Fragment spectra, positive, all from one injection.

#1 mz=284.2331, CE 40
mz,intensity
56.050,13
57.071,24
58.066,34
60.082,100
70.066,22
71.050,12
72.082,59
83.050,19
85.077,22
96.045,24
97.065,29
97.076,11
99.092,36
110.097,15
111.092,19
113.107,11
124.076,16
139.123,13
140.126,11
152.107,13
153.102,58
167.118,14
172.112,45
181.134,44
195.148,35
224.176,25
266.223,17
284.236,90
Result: Fragments with one fitting formula: 99.092 C5H11N2+, 97.065 C6H9O+, 96.045 C5H6NO+, 72.082 C4H10N+, 70.066 C4H8N+, 60.082 C3H10N+, 58.066 C3H8N+, 57.071 C4H9+. Possible markers: 70.066 (proline immonium). Candidate ion formulas, none certain: C15H30N3O2+ (89% of fragment height). Top candidate: [M+H]+ of C15H29N3O2. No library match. The spectrum may be mixed. Elutes at 6.2 min.

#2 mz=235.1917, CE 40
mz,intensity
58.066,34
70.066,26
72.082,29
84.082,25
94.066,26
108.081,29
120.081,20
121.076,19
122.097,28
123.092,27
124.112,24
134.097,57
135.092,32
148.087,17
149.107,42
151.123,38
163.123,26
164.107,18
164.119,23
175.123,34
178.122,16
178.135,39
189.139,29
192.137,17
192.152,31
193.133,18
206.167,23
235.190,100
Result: Fragments with one fitting formula: 151.123 C9H15N2+, 149.107 C9H13N2+, 123.092 C7H11N2+, 108.081 C7H10N+, 94.066 C6H8N+, 72.082 C4H10N+, 70.066 C4H8N+, 58.066 C3H8N+. Possible markers: 70.066 (proline immonium). Candidate ion formulas, none certain: C13H23N4+ (86% of fragment height). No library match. The spectrum may be mixed. Elutes at 6.2 min.

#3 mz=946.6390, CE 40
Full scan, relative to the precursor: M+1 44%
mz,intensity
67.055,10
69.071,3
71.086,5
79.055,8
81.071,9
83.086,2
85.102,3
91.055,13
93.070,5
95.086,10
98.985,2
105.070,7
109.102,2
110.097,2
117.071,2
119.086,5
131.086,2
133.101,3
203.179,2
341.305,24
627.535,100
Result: Fragments with one fitting formula: 119.086 C9H11+, 105.070 C8H9+, 95.086 C7H11+, 91.055 C7H7+, 81.071 C6H9+, 79.055 C6H7+, 67.055 C5H7+. Formula: undetermined. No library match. Elutes at 6.3 min.

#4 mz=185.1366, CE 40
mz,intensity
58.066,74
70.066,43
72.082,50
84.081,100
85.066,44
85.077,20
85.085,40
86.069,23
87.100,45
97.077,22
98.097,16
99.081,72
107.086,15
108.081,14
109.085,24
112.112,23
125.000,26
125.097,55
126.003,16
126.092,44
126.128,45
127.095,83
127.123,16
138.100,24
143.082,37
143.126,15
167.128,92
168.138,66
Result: Losses from the precursor: H2O to 167.128. C10H18NO2+; most likely C10H17NO2 as [M+H]+. No structure assigned. What was isolated is the M+1 isotope of that ion. The spectrum may be mixed. Elutes at 6.3 min.

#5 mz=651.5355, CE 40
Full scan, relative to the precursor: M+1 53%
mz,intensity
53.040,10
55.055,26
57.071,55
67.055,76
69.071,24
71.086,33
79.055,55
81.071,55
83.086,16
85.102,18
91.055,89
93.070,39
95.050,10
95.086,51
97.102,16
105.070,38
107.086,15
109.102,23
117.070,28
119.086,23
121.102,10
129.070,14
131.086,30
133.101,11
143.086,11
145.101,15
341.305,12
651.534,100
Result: Tentative composition C43H71O4+. Elutes at 6.3 min.

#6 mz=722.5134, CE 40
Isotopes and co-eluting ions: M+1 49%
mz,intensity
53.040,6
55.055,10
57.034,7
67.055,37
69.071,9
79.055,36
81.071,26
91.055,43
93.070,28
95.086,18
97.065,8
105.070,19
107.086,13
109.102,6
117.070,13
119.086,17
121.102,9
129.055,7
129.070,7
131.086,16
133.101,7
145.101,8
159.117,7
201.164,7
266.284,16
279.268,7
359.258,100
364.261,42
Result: The ion is C41H73NO7P+. Elutes at 6.4 min.

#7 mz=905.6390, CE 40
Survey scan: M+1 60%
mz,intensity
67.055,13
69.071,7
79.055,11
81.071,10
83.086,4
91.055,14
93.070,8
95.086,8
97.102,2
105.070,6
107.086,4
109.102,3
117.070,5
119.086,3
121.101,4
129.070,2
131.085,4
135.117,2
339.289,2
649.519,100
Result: Tentative composition C51H90N2O9P+. Elutes at 6.4 min.
Chance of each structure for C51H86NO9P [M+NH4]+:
CCC=CCC=CCC=CCC=CCC=CCC=CCCC(=O)OC(COC(=O)CCCCCCCCCC=CCCCCCC)COP(=O)(O)OCCNC(=O)CCCCC, p=0.16
CCC=CCC=CCC=CCC=CCC=CCC=CCCC(=O)OCC(COP(=O)(O)OCCNC(=O)CCCCC)OC(=O)CCCCCCCCCC=CCCCCCC, p=0.14
none of these, p=0.70

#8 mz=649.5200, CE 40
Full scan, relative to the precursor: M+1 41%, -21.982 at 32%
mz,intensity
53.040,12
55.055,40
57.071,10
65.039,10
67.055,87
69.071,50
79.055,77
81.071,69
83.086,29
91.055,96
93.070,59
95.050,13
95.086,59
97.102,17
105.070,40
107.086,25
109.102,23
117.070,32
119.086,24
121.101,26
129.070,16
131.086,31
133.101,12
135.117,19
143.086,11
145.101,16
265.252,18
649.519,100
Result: C43H69O4+; most likely C43H70O5 as [M+H-H2O]+. No structure assigned. Likely class: Glycerolipids. Elutes at 6.4 min.

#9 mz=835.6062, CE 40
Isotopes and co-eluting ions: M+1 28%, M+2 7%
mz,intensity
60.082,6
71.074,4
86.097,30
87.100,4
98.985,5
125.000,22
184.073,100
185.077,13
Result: Lipid PC 40:6 (C48H84NO8P, [M+H]+); chains and positions are not fixed. What was isolated is the M+1 isotope of that ion. Elutes at 6.4 min.

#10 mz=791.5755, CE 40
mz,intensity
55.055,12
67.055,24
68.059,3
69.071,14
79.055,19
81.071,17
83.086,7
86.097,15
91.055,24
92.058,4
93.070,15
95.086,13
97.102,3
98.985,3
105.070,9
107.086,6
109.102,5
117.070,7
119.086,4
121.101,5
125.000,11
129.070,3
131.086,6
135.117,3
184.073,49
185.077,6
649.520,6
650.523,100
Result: Tentative composition C45H80N2O7P+. Another ion of the same compound would help confirm this. The spectrum may be mixed. Elutes at 6.4 min.

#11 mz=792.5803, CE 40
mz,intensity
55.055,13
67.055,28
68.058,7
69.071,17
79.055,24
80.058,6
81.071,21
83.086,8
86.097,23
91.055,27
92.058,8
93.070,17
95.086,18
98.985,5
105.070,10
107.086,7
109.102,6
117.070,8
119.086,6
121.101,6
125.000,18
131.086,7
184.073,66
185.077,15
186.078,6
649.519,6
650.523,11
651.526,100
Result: A weak lead: PC O-38:7, C46H80NO7P, [M+H]+. What was isolated is the M+2 isotope of that ion. The spectrum may be mixed. Elutes at 6.4 min.

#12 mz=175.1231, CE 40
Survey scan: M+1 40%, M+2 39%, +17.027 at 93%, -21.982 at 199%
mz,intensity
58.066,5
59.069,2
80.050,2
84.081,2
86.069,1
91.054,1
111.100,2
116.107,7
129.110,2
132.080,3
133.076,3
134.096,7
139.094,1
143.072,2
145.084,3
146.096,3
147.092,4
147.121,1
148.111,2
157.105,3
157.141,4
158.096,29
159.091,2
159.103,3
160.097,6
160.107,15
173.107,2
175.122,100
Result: Losses from the precursor: NH3 to 158.096, C2H4 to 147.092. Fragments with one fitting formula: 159.103 C8H15O3+, 147.092 C9H11N2+, 80.050 C5H6N+, 58.066 C3H8N+. Formula: undetermined. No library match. Elutes at 6.5 min.

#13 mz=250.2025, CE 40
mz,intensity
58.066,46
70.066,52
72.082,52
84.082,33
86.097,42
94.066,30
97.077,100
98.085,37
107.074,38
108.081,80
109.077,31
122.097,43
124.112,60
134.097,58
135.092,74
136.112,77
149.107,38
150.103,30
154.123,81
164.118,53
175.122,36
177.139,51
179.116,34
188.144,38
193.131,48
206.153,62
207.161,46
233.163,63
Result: Fragments with one fitting formula: 150.103 C8H12N3+, 109.077 C6H9N2+, 97.077 C5H9N2+, 86.097 C5H12N+, 72.082 C4H10N+, 58.066 C3H8N+. Possible markers: 86.097 (leucine or isoleucine immonium). Candidate ion formulas, none certain: C13H24N5+ (81% of fragment height). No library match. The spectrum may be mixed. Elutes at 6.5 min.

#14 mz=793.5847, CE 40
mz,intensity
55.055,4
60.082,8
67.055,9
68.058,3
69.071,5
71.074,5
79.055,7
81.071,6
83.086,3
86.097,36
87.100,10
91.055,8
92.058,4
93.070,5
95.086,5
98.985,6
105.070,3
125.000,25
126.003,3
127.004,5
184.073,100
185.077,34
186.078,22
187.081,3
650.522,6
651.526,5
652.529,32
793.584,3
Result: Tentative composition C45H82N2O7P+. Another ion of the same compound would help confirm this. The spectrum may be mixed. Elutes at 6.5 min.

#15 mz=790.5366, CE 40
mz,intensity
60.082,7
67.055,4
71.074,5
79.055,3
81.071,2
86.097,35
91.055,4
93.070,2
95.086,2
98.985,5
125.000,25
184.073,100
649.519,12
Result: Tentative composition C45H77NO8P+. Likely class: Glycerophospholipids. The spectrum may be mixed. Elutes at 6.5 min.

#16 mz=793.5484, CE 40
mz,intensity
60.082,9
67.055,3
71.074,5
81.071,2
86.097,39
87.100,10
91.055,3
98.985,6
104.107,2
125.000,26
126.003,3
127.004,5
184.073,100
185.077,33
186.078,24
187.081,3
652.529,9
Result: Tentative composition C44H78N2O8P+. Another ion of the same compound would help confirm this. The spectrum may be mixed. Elutes at 6.5 min.

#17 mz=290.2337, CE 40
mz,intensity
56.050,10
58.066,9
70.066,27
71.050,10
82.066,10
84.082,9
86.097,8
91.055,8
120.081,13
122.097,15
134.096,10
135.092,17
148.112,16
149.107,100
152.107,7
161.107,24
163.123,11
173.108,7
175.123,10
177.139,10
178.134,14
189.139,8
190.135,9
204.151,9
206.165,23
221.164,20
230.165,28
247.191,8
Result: Fragments with one fitting formula: 149.107 C9H13N2+, 86.097 C5H12N+, 84.082 C5H10N+, 82.066 C5H8N+, 71.050 C4H7O+, 70.066 C4H8N+, 58.066 C3H8N+, 56.050 C3H6N+. Possible markers: 70.066 (proline immonium). Candidate ion formulas, none certain: C16H28N5+ (76% of fragment height). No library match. The spectrum may be mixed. Elutes at 6.6 min.

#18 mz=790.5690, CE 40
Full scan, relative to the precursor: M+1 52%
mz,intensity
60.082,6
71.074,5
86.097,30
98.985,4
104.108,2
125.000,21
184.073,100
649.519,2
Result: Fragments with one fitting formula: 86.097 C5H12N+, 60.082 C3H10N+. Formula: undetermined. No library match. Elutes at 6.6 min.

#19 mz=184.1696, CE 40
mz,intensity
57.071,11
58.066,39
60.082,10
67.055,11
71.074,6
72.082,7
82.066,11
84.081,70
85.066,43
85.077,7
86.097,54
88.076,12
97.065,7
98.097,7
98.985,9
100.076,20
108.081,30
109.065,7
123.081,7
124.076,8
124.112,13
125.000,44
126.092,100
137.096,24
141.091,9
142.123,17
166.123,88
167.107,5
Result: Tentative composition C11H22NO+. This spectrum alone may not be enough to confirm it. The spectrum may be mixed. Elutes at 6.6 min.

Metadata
Species: Mus musculus
Instrument: Thermo Q Exactive Plus Orbitrap
Time: 8 weeks post-surgery
Material: heart
Method: positive ion mode, reversed phase C18
Genotype: Fgf21 floxed control (wild type)
Treatment: sham surgery (control)
This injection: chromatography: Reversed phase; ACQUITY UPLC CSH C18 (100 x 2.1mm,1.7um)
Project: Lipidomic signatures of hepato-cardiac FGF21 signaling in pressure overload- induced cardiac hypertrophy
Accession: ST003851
